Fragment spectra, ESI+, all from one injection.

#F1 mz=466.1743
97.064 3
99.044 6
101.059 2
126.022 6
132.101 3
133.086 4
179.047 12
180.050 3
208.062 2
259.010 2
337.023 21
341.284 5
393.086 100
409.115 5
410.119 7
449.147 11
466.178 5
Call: Neutral losses: NH3 to 449.147. By mass alone: 99.044 C5H7O2+. Eluted at 3.0 min.

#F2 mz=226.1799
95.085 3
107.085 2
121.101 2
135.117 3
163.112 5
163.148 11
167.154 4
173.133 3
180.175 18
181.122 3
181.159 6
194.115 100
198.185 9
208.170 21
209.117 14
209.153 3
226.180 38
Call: Tentative composition C13H24NO2+. Eluted at 3.3 min.

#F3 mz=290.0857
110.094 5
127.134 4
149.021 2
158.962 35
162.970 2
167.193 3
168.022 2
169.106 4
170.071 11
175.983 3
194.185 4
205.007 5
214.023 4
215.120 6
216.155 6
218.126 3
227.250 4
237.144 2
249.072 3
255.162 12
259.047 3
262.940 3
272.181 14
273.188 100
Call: Tentative composition C10H13N5NaO4+. This ion alone may not settle the call. Much of the strong signal is not assigned to this ion. Eluted at 3.4 min.

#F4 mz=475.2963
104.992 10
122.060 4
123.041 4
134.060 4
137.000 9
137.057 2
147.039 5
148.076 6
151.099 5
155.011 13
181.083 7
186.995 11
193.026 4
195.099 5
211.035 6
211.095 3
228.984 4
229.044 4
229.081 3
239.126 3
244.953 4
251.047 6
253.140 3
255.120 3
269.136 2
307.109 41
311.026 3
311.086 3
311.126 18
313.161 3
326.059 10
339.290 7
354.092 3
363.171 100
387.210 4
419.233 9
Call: C28H44O4P+; most likely C28H43O4P as [M+H]+. No structure assigned. This scan alone may not settle the call. (p = 0.91). Eluted at 3.3 min.
Assigned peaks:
- 137.000: C3H6O4P+
- 251.047: C12H12O4P+
- 307.109: C16H20O4P+
- 363.171: C20H28O4P+
- 419.233: C24H36O4P+ (loss of C4H8)
Structure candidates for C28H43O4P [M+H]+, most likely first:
- bis(2,4-ditert-butylphenyl) hydrogen phosphate, CC(C)(C)c1ccc(OP(=O)(O)Oc2ccc(C(C)(C)C)cc2C(C)(C)C)c(C(C)(C)C)c1, p=0.34
- bis(4-tert-butylphenyl) 2-ethylhexyl phosphate, CCCCC(CC)COP(=O)(Oc1ccc(C(C)(C)C)cc1)Oc1ccc(C(C)(C)C)cc1, p=0.09
- CC(C)(C)CC(C)(C)c1ccc(OP(=O)(O)Oc2ccc(C(C)(C)CC(C)(C)C)cc2)cc1, p=0.05
- other, p=0.52

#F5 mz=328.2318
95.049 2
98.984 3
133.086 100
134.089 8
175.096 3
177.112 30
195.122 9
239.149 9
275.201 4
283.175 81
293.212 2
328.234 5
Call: C14H34NO7+; most likely C14H30O7 as [M+NH4]+. No structure assigned. (p = 0.81). Eluted at 3.2 min.
Assigned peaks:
- 133.086: C6H13O3+
- 177.112: C8H17O4+
- 195.122: C8H19O5+
- 239.149: C10H23O6+ (loss of C4H11NO)
- 283.175: C12H27O7+ (loss of C2H7N)
- 328.234: C14H34NO7+ (precursor)
Structure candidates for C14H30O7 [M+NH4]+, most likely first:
- CCOCCOCCOCCOCCOCCOCCO, p=0.47
- other, p=0.53

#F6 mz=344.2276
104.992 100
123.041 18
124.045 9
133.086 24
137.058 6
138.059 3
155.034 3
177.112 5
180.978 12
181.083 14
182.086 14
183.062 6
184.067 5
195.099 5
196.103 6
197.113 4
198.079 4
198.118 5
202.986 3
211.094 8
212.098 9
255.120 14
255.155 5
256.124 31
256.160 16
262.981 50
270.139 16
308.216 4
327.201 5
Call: The ion is C14H34NO8+. Much of the strong signal is not assigned to this ion. Eluted at 3.3 min.

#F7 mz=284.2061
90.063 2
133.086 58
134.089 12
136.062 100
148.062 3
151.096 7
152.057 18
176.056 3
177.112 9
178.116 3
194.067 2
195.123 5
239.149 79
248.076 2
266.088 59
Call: Tentative composition C12H30NO6+. Eluted at 3.0 min.

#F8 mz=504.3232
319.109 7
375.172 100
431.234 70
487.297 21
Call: Tentative composition C29H47NO4P+. (p = 0.59). Eluted at 2.8 min.
Assigned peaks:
- 319.109: C17H20O4P+
- 375.172: C21H28O4P+
- 431.234: C25H36O4P+ (loss of C4H11N)
- 487.297: C29H44O4P+ (loss of NH3)
Structure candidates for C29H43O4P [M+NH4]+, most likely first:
- CC(C)(C)c1cc2c(c(C(C)(C)C)c1)OP(=O)(O)Oc1c(cc(C(C)(C)C)cc1C(C)(C)C)C2, p=0.47
- other, p=0.53

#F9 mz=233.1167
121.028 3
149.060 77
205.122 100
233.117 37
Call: Tentatively 5-(4-ethoxyphenyl)-3-methyl-5-oxopentanoic acid, CCOc1ccc(C(=O)CC(C)CC(=O)O)cc1 or a related isomer (C14H18O4, [M+H-H2O]+). Likely class: Organooxygen compounds. (p = 0.52). Eluted at 3.3 min.
Assigned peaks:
- 149.060: C9H9O2+ (loss of C5H8O)
- 205.122: C13H17O2+ (loss of CO)
- 233.117: C14H17O3+ (precursor)
Structure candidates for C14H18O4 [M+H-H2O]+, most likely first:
- 5-(4-ethoxyphenyl)-3-methyl-5-oxopentanoic acid, CCOc1ccc(C(=O)CC(C)CC(=O)O)cc1, p=0.29
- other, p=0.71

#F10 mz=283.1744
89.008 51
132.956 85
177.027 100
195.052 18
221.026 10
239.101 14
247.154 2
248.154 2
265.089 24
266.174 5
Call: The ion is C12H27O7+. This scan alone may not settle the call. Much of the strong signal is not assigned to this ion. Eluted at 3.2 min.

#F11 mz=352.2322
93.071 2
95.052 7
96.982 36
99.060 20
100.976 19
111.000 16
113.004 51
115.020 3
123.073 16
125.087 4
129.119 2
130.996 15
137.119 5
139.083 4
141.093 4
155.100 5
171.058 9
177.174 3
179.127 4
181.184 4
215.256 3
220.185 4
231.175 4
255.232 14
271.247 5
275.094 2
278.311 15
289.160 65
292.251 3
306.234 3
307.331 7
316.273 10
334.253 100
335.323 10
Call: The ion is C16H34NO7+. This scan alone may not settle the call. Much of the strong signal is not assigned to this ion. Eluted at 3.2 min.

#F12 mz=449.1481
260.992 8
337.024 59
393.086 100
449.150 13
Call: Tentative composition C19H31O8P2+. This scan alone may not settle the call. (p = 0.71). Eluted at 2.9 min.
Assigned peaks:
- 260.992: C5H11O8P2+
- 337.024: C11H15O8P2+
- 393.086: C15H23O8P2+ (loss of C4H8)
- 449.150: C19H31O8P2+ (precursor)
Structure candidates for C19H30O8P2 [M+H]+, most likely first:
- CC(C)(C)c1ccc(OP2(=O)OCC3(COP(=O)(O)OC3)CO2)c(C(C)(C)C)c1, p=0.32
- other, p=0.68

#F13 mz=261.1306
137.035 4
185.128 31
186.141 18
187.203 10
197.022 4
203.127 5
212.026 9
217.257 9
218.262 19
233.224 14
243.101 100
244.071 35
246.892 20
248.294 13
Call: Tentative composition C10H22NaO6+. This ion alone may not settle the call. Much of the strong signal is not assigned to this ion. Eluted at 3.4 min.

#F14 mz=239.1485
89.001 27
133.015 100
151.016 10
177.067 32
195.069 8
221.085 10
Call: The ion is C10H23O6+. This scan alone may not settle the call. Much of the strong signal is not assigned to this ion. Eluted at 3.0 min.

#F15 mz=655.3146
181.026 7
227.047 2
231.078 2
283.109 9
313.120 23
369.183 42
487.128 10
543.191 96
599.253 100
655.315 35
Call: Neutral losses: C4H8 to 599.253. Candidate ion formulas, none certain: C33H53O9P2+, score 0.30. Eluted at 2.9 min.

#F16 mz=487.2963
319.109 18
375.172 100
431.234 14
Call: [M+H]+ of C29H43O4P; best candidate, uncertain: CC(C)(C)c1cc2c(c(C(C)(C)C)c1)OP(=O)(O)Oc1c(cc(C(C)(C)C)cc1C(C)(C)C)C2. Likely class: Organic phosphoric acids and derivatives. (p = 0.53). Eluted at 2.8 min.
Assigned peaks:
- 319.109: C17H20O4P+
- 375.172: C21H28O4P+
- 431.234: C25H36O4P+ (loss of C4H8)
Structure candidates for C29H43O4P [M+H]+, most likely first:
- CC(C)(C)c1cc2c(c(C(C)(C)C)c1)OP(=O)(O)Oc1c(cc(C(C)(C)C)cc1C(C)(C)C)C2, p=0.53
- CC(C)(C)c1ccc2c(C(C)(C)C)c1Cc1c(C(C)(C)C)ccc(c1C(C)(C)C)OP(=O)(O)O2, p=0.04
- COP1(=O)Oc2c(cc(C(C)(C)C)cc2C(C)(C)C)-c2cc(C(C)(C)C)cc(C(C)(C)C)c2O1, p=0.04
- CC(C)(C)c1cc2c(c(C(C)(C)C)c1)Cc1c(cc(C(C)(C)C)cc1C(C)(C)C)OP(=O)(O)O2, p=0.04
- other, p=0.35

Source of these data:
Source: Homo sapiens
Acquired on: LTQ Orbitrap Velos
Sample metadata: material: Calu-3 2B4 cells; method: lipidomics, positive mode; time: 3 hours; treatment: mock infection
Project: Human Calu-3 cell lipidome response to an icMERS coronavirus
